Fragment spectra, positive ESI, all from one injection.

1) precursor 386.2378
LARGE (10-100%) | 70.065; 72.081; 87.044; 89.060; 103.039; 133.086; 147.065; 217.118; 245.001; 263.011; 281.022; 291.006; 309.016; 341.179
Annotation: Ion formula probably C16H36NO9+. Estimated probability 0.78. Elutes at 1.6 min.
Peaks:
- 341.179 = C14H29O9+ loss of C2H7N
- 147.065 = C6H11O4+
- 103.039 = C4H7O3+
- 89.060 = C4H9O2+
- 87.044 = C4H7O2+

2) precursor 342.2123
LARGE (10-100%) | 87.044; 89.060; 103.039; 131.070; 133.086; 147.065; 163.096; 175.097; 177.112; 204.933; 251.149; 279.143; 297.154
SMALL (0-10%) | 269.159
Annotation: [M+NH4]+ of C14H28O8; a weak lead is CCOC(=O)COCCOCCOCCOCCOCCO or something close to it. Estimated probability 0.51. Elutes at 1.6 min.
Peaks:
- 297.154 = C12H25O8+ loss of C2H7N
- 279.143 = C12H23O7+ loss of C2H9NO
- 269.159 = C11H25O7+ loss of C3H7NO
- 251.149 = C11H23O6+ loss of C3H9NO2
- 177.112 = C8H17O4+ loss of C6H15NO4
- 175.097 = C8H15O4+ loss of C6H17NO4
- 163.096 = C7H15O4+ loss of C7H17NO4
- 147.065 = C6H11O4+ loss of C8H21NO4
- 131.070 = C6H11O3+
- 103.039 = C4H7O3+
- 89.060 = C4H9O2+
- 87.044 = C4H7O2+
Candidates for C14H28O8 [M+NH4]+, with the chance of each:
- CCOC(=O)COCCOCCOCCOCCOCCO 42%
- other 58%

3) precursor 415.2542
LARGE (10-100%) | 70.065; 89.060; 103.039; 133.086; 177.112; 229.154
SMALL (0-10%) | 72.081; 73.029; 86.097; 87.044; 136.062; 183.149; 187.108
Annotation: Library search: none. Candidate ion formulas, none certain: C19H35N4O6+ 0.25. By mass alone: 103.039 C4H7O3+, 89.060 C4H9O2+, 87.044 C4H7O2+, 86.097 C5H12N+, 73.029 C3H5O2+, 72.081 C4H10N+, 70.065 C4H8N+. Possible markers: 89.060 (polyethylene glycol unit), 70.065 (proline immonium). Elutes at 1.6 min.

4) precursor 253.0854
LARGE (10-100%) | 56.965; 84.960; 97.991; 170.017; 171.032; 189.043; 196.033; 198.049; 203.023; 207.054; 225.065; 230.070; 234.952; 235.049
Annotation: Probably not a sample metabolite as such: calcium adduct ion, CaC10H17N2O3+. Estimated probability 0.61. Elutes at 1.6 min.

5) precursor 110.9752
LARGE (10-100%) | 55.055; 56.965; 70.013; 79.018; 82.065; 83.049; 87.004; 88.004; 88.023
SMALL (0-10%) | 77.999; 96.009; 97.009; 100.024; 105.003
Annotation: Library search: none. No confident formula. Elutes at 1.6 min.

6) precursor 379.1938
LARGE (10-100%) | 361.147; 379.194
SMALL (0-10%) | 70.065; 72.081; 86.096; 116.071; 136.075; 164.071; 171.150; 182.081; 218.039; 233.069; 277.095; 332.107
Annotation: Ion formula probably C16H28N4NaO5+. This ion alone may not settle the call. Estimated probability 0.63. Elutes at 1.6 min.
Peaks:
- 379.194 = C16H28N4NaO5+ precursor
- 182.081 = C9H12NO3+ loss of C7H16N3NaO2
- 171.150 = C9H19N2O+
- 164.071 = C9H10NO2+
- 136.075 = C8H10NO+
- 116.071 = C5H10NO2+
- 86.096 = C5H12N+
- 72.081 = C4H10N+
- 70.065 = C4H8N+

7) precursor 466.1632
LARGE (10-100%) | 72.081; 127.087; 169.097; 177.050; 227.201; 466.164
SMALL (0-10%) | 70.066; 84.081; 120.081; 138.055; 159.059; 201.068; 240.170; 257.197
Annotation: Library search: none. No confident formula. By mass alone: 138.055 C7H8NO2+, 127.087 C6H11N2O+, 120.081 C8H10N+, 84.081 C5H10N+, 72.081 C4H10N+, 70.066 C4H8N+. Possible markers: 70.066 (proline immonium). Elutes at 1.6 min.

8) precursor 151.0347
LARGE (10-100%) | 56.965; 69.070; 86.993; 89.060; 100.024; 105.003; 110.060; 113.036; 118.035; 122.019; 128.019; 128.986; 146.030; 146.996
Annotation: Probably not a sample metabolite as such: magnesium adduct ion, MgC5H7N2O2+. This scan alone may not settle the call. Estimated probability 0.76. Elutes at 1.7 min.

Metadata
Organism: Homo sapiens
Mass spectrometer: Q Exactive
Study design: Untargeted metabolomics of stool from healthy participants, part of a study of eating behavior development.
Extract: ethanol-water (9:1)
Clinical group: healthy
Method: C18 RP-UHPLC, Q Exactive, positive mode
Material: stool
Dataset: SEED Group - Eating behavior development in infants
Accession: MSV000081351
